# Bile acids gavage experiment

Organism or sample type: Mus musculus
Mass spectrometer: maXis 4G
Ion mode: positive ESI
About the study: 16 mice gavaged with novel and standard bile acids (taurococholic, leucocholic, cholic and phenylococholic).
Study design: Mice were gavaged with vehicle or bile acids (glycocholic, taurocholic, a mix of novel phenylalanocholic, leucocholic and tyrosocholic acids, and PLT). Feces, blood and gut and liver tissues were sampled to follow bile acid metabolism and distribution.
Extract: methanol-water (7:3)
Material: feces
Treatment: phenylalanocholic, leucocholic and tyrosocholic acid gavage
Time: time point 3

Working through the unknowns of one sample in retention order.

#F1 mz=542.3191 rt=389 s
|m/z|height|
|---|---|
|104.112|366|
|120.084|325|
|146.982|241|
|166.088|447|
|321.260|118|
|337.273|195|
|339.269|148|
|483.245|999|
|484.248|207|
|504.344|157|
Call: Ion formula probably C28H49NO7P+. A better scan would help confirm this. Some main peaks are unassigned, so the spectrum may be mixed.

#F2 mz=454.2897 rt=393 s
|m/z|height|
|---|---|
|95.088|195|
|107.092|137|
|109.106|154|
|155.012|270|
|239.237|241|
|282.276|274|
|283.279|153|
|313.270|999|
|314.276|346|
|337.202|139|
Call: The ion is C21H45NO7P+.

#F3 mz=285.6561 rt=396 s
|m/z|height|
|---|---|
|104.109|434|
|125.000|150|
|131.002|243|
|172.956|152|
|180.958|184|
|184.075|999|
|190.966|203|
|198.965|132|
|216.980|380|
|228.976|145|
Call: Reads as inorganic or metal-containing ion. A better scan would help confirm this.
